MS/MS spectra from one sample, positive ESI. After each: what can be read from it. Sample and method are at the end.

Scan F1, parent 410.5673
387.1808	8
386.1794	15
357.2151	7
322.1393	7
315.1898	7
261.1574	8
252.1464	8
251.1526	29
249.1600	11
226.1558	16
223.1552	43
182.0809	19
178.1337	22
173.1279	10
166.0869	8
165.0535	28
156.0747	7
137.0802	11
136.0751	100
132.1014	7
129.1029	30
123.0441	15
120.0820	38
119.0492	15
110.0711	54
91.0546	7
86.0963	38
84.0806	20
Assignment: By mass alone: 120.0820 C8H10N+, 91.0546 C7H7+, 86.0963 C5H12N+, 84.0806 C5H10N+. tR 203 s.

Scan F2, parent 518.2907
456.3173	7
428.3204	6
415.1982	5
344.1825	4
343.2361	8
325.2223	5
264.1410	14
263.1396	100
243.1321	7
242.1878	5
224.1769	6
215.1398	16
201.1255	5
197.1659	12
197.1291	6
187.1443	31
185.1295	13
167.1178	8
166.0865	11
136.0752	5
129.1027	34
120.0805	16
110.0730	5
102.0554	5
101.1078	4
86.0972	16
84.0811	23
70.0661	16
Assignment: By mass alone: 86.0972 C5H12N+, 84.0811 C5H10N+, 70.0661 C4H8N+. tR 207 s.

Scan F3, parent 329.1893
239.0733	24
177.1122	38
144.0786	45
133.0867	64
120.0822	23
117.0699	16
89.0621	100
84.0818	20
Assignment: By mass alone: 120.0822 C8H10N+, 117.0699 C9H9+, 84.0818 C5H10N+. tR 209 s.

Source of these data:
Species: Homo sapiens
MS platform: maXis
Preparation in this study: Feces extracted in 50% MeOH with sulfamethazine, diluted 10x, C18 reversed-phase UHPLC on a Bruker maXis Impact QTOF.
Extract: 50% methanol
Material: feces
Clinical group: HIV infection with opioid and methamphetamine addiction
Treatment: with buffer
Method: C18 RP-UHPLC, Bruker maXis Impact
Dataset: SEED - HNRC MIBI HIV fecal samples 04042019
